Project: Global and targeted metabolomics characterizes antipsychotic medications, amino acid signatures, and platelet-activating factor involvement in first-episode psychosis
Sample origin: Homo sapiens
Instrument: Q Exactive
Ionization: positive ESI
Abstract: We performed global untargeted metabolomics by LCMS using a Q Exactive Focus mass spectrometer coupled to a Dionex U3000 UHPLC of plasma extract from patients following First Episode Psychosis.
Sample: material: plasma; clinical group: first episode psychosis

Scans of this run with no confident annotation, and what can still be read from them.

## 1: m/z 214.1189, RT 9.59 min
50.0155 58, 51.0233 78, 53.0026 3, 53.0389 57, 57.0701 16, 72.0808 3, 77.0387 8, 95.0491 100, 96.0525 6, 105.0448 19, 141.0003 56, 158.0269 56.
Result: Best ion formula, uncertain: C12H17NNaO+. This ion alone may not settle the call. Estimated probability 0.72.
Peak assignments: 50.0155 = C4H2+•; 51.0233 = C4H3+; 53.0389 = C4H5+; 57.0701 = C4H9+; 77.0387 = C6H5+; 95.0491 = C6H7O+

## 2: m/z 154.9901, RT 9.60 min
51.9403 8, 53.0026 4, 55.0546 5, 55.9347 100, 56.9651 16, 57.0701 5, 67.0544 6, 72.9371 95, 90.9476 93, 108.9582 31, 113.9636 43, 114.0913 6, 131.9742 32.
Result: Reads as inorganic or metal-containing ion. Estimated probability 0.80.

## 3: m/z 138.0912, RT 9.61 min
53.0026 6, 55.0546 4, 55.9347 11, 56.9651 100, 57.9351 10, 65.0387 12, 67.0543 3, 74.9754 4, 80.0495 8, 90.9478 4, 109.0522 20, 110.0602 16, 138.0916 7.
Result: Composition C8H12NO+; not identified further. Much of the strong signal is not assigned to this ion.

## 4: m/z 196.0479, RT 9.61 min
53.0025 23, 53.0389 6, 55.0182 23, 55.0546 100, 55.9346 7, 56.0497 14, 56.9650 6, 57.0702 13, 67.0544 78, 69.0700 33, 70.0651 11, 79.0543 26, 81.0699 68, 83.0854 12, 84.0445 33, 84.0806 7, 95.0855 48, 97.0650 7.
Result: Fragments with one fitting formula: 84.0445 C4H6NO+, 56.0497 C3H6N+, 55.0182 C3H3O+, 53.0389 C4H5+.

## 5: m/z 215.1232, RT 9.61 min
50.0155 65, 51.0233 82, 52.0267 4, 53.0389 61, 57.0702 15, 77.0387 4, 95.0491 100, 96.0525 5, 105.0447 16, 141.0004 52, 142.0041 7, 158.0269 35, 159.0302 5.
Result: Fragments with one fitting formula: 57.0702 C4H9+, 53.0389 C4H5+, 51.0233 C4H3+.

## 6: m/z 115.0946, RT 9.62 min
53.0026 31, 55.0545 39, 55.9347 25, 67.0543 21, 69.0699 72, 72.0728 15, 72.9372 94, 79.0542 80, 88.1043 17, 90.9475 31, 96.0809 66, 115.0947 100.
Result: Composition C6H12NO+; not identified further. What was isolated is the M+1 isotope of that ion. Estimated probability 0.97.

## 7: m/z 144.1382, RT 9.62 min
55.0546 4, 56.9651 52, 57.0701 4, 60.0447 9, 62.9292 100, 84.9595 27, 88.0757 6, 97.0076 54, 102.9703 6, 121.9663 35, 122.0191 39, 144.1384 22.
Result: Composition C8H18NO+; not identified further. Much of the strong signal is not assigned to this ion.

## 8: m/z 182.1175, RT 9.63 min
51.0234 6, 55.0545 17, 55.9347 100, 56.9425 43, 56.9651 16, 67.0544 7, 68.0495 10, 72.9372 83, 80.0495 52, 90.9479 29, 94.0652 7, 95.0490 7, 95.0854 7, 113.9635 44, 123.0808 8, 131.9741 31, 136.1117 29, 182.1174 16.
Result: Mass differences fit CH2O2 to 136.1117. Fragments with one fitting formula: 136.1117 C9H14N+, 123.0808 C8H11O+, 95.0854 C7H11+, 94.0652 C6H8N+, 80.0495 C5H6N+, 68.0495 C4H6N+, 67.0544 C5H7+, 55.0545 C4H7+, 51.0234 C4H3+.

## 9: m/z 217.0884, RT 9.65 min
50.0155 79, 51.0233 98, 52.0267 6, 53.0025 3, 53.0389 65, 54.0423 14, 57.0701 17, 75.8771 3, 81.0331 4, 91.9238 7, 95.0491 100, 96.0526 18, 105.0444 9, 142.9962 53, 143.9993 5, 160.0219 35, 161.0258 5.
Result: Formula candidates: C10H17O3S+ (score 0.55, explains 59%). Assuming C10H17O3S+: peaks explained: 95.0491 C6H7O+, 57.0701 C4H9+, 53.0389 C4H5+, 51.0233 C4H3+.

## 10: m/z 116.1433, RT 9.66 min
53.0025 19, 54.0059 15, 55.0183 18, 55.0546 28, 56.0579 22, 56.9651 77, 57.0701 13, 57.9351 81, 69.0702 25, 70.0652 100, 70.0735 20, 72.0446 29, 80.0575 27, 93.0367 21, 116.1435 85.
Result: Mass differences fit C3H9N to 57.0701. Fragments with one fitting formula: 57.0701 C4H9+.

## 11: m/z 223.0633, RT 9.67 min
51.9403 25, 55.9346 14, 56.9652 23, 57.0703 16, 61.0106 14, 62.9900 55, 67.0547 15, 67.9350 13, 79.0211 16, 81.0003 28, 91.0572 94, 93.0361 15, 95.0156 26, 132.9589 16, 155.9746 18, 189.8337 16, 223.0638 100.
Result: Mass differences fit C6H10O5 to 61.0106. Fragments with one fitting formula: 67.0547 C5H7+, 57.0703 C4H9+.

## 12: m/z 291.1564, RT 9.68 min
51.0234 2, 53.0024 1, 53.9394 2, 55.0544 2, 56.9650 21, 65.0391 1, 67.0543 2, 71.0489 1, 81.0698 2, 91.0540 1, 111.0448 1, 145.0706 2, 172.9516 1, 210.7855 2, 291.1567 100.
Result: Best ion formula, uncertain: C15H24NaO4+.

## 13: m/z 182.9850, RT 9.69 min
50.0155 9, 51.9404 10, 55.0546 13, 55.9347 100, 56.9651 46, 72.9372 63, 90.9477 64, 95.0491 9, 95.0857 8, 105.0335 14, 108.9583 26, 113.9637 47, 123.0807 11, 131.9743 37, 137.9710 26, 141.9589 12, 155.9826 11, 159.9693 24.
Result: Reads as inorganic or metal-containing ion. Estimated probability 0.80.

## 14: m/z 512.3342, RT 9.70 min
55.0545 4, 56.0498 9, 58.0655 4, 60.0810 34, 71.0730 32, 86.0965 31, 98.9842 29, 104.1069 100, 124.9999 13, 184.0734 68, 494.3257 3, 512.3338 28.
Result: Tentatively the lipid LPC 16:0;O (C24H50NO8P, [M+H]+). Estimated probability 0.81.
Peak assignments: 55.0545 = C4H7+; 56.0498 = C3H6N+; 58.0655 = C3H8N+; 60.0810 = C3H10N+; 86.0965 = C5H12N+; 98.9842 = H4O4P+; 104.1069 = C5H14NO+; 124.9999 = C2H6O4P+; 184.0734 = C5H15NO4P+; 512.3338 = C24H51NO8P+ (precursor)

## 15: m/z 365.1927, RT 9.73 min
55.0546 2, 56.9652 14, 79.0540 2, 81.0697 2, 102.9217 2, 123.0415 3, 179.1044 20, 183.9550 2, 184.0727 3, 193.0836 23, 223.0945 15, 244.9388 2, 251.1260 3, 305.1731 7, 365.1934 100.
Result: C18H30NaO6+; most likely C18H30O6 as [M+Na]+. No structure assigned. Estimated probability 0.82.
Peak assignments: 55.0546 = C4H7+; 79.0540 = C6H7+; 81.0697 = C6H9+; 123.0415 = C5H8NaO2+; 179.1044 = C9H16NaO2+; 184.0727 = C9H12O4+•; 193.0836 = C9H14NaO3+; 223.0945 = C10H16NaO4+; 251.1260 = C12H20NaO4+; 305.1731 = C16H26NaO4+ (C2H4O2 lost); 365.1934 = C18H30NaO6+ (precursor)
